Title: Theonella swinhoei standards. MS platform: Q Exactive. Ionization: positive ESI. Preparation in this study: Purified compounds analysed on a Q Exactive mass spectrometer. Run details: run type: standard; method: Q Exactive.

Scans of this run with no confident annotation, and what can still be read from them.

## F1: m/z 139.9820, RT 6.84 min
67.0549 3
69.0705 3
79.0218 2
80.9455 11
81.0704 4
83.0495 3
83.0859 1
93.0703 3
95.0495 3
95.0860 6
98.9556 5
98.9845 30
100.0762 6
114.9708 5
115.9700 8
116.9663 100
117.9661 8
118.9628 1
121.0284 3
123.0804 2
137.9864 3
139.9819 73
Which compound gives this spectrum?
No confident formula. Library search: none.

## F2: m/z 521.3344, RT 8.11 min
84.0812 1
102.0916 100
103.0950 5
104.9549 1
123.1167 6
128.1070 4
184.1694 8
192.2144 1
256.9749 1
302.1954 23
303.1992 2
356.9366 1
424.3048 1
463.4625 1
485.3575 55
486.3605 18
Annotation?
Fragments with one fitting formula: 123.1167 C9H15+, 102.0916 C5H12NO+. No confident formula. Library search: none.

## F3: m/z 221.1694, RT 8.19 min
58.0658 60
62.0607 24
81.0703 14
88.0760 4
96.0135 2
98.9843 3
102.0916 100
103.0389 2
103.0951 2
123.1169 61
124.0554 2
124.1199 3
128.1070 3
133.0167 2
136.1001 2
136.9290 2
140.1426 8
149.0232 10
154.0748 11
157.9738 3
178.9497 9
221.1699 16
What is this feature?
Fragments with one fitting formula: 102.0916 C5H12NO+, 62.0607 C2H8NO+, 58.0658 C3H8N+. No confident formula. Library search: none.

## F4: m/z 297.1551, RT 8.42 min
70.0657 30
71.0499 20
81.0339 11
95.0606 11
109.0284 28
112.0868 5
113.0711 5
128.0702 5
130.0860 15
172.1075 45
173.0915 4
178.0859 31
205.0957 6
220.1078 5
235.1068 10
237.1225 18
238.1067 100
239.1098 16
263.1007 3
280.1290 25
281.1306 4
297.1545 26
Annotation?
Best ion formula, uncertain: C13H21N4O4+. (p = 0.55).
Annotated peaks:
- 70.0657 C4H8N+
- 71.0499 C4H7O+
- 81.0339 C5H5O+
- 95.0606 C5H7N2+
- 109.0284 C6H5O2+
- 112.0868 C5H10N3+
- 113.0711 C5H9N2O+
- 128.0702 C6H10NO2+
- 130.0860 C6H12NO2+
- 178.0859 C10H12NO2+
- 220.1078 C11H14N3O2+
- 238.1067 C10H14N4O3+•
- 280.1290 C13H18N3O4+
- 297.1545 C13H21N4O4+ precursor

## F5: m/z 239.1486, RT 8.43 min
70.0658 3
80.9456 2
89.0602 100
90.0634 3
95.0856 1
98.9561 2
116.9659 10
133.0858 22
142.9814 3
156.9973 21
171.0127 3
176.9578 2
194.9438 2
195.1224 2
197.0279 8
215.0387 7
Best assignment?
Best ion formula, uncertain: C10H23O6+. Possibly formed in the source. (p = 0.79).
Annotated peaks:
- 89.0602 C4H9O2+
- 133.0858 C6H13O3+

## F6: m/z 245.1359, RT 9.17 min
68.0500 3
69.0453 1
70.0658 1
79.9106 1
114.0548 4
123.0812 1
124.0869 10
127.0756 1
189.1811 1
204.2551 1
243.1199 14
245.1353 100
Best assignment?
Fragments with one fitting formula: 124.0869 C6H10N3+, 68.0500 C4H6N+. No confident formula. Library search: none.

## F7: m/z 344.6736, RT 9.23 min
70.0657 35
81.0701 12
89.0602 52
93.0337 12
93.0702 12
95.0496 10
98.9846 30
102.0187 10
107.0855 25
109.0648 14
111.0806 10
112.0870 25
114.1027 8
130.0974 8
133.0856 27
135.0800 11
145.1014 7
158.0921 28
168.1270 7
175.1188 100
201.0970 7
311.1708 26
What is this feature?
Fragments with one fitting formula: 130.0974 C5H12N3O+, 114.1027 C5H12N3+, 112.0870 C5H10N3+, 111.0806 C7H11O+, 107.0855 C8H11+, 102.0187 C3H4NO3+, 95.0496 C6H7O+, 93.0702 C7H9+, 93.0337 C6H5O+, 89.0602 C4H9O2+, 81.0701 C6H9+, 70.0657 C4H8N+. Often a marker: 89.0602 (polyethylene glycol unit), 70.0657 (proline immonium); isomers are possible. No confident formula. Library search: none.

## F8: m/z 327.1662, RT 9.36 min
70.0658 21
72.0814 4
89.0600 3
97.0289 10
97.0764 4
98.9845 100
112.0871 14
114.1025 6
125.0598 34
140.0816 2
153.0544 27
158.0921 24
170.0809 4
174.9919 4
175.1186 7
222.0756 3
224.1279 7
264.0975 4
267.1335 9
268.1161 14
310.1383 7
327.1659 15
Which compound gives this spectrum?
Best ion formula, uncertain: C14H23N4O5+. (p = 0.69).
Annotated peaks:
- 70.0658 C4H8N+
- 97.0289 C5H5O2+
- 112.0871 C5H10N3+
- 114.1025 C5H12N3+
- 125.0598 C7H9O2+
- 153.0544 C8H9O3+
- 158.0921 C6H12N3O2+
- 170.0809 C8H12NO3+
- 175.1186 C6H15N4O2+
- 224.1279 C12H18NO3+
- 267.1335 C13H19N2O4+
- 268.1161 C11H16N4O4+•
- 327.1659 C14H23N4O5+ precursor
